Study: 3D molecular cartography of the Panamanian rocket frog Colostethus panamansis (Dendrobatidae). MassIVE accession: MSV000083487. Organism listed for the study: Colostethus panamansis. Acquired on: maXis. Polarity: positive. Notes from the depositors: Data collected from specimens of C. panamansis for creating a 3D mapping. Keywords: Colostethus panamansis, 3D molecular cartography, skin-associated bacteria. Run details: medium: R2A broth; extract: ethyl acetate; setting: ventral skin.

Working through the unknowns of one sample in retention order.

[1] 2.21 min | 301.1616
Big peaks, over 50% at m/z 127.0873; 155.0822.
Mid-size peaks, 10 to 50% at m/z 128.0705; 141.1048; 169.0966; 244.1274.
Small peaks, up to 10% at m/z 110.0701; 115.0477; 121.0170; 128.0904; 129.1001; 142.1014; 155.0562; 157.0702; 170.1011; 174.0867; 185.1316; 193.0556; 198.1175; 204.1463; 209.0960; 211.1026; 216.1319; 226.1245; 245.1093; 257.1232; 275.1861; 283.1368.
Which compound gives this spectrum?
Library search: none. No formula scored well.

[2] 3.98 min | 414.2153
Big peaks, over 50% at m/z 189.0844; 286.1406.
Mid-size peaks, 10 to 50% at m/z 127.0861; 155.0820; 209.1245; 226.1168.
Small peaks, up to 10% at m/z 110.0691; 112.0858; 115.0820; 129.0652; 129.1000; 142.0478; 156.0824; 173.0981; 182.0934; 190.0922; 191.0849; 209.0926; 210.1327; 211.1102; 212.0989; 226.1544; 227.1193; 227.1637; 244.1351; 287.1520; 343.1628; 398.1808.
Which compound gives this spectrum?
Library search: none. No formula scored well.

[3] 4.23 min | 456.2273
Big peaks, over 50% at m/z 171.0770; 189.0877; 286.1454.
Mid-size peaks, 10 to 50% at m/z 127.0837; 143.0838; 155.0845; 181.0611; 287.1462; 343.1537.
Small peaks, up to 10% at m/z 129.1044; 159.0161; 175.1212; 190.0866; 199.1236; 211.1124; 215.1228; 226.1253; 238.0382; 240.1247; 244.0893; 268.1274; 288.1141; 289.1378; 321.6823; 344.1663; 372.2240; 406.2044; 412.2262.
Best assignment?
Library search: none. Formula candidates: C28H30N3O3+, score 0.08.

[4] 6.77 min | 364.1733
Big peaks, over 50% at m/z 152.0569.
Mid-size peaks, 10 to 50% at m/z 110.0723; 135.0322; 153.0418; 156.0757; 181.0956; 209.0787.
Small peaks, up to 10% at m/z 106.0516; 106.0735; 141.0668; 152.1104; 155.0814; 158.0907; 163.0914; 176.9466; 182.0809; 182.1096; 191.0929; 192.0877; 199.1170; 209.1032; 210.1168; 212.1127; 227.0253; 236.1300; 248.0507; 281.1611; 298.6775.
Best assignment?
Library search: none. Formula candidates: C15H30N3O3S2+, score 0.12.

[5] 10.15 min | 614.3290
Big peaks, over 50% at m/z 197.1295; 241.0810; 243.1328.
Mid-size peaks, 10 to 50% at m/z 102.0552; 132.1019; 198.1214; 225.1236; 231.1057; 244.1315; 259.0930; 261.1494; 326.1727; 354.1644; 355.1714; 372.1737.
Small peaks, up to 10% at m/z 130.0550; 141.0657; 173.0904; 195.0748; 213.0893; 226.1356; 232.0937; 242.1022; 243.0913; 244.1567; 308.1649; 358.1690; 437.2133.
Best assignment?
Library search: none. Formula candidates: C27H53NO12P+, score 0.21. Low-mass fragments fit 102.0552 C4H8NO2+.

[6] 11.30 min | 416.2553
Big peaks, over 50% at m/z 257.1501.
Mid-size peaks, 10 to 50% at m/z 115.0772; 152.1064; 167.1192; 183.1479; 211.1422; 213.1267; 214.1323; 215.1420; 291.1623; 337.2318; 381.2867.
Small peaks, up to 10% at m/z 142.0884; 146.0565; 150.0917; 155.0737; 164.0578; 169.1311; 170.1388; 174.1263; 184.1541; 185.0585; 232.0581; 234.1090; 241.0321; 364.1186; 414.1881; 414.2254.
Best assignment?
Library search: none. No formula scored well. Low-mass fragments fit 115.0772 C6H11O2+.

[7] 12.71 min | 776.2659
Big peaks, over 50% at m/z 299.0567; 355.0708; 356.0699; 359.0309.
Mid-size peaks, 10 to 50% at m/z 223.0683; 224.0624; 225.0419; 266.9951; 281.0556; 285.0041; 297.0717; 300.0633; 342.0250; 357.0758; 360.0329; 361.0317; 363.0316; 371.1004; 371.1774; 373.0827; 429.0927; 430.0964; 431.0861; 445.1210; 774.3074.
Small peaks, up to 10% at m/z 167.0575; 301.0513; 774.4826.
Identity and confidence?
Likely siloxane background ion. A better scan would help confirm this. (p = 0.85)

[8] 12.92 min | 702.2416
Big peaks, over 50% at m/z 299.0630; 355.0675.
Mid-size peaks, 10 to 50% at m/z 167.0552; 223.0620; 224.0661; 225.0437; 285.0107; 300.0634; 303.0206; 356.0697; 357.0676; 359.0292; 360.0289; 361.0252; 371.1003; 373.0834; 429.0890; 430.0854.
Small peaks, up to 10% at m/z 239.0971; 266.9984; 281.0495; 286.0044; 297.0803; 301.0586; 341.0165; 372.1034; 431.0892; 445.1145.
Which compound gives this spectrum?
Likely siloxane background ion. (p = 0.95)
